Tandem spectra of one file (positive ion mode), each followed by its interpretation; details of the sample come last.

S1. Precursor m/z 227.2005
55.0550:100[C4H7+] 57.0708:67[C4H9+] 60.9053:31 67.0550:38[C5H7+] 69.0706:79[C5H9+] 72.9625:30 81.0706:62[C6H9+] 83.0863:45[C6H11+] 95.0860:40[C7H11+] 107.8590:32 134.0965:41 209.0227:36
Annotation: C14H27O2+; most likely C14H26O2 as [M+H]+. No structure assigned. Estimated probability 0.86. The spectrum may be mixed. Eluted at 15 s. Collision energy 55.

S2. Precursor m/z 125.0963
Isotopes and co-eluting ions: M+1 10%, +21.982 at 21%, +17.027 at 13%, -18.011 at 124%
50.0381:26 55.0551:46[C4H7+] 63.0146:33 63.0163:26 69.0344:37[C4H5O+] 70.9983:31 73.8960:29 76.9924:31 77.0728:35 79.0550:100[C6H7+] 81.0707:32[C6H9+] 97.0289:51 97.0655:33[C6H9O+] 107.0858:40[C8H11+] 125.0961:48[C8H13O+ precursor]
Annotation: Best ion formula, uncertain: C8H13O+. Estimated probability 0.87. Eluted at 9 s. Collision energy 55.

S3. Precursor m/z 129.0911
50.9707:19 53.0357:19 55.0551:56[C4H7+] 69.0707:100[C5H9+] 73.9749:25 79.9325:22 83.0498:32[C5H7O+] 88.1127:32 104.0502:26 111.0810:23[C7H11O+]
Annotation: Tentatively 5-propyloxolan-2-one, CCCC1CCC(=O)O1 (C7H12O2, [M+H]+). Estimated probability 0.52. The spectrum may be mixed. Eluted at 8 s. Collision energy 55.
Ranked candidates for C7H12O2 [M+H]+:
- 5-propyloxolan-2-one, CCCC1CCC(=O)O1 52%
- 3-Methyl-3-butenyl acetate, C=C(C)CCOC(C)=O 7%
- 4-Penten-1-yl acetate, C=CCCCOC(C)=O 7%
- none of these 34%

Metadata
Sample origin: Bacteroides fragilis
MS platform: Thermo Q-Exactive HF
Method: Fmoc-derivatization-LC-HRMS
Strain: ATCC 25285
Treatment: 13C-labelled inulin tracer
Time: 24 h
Material: microbial cells
Data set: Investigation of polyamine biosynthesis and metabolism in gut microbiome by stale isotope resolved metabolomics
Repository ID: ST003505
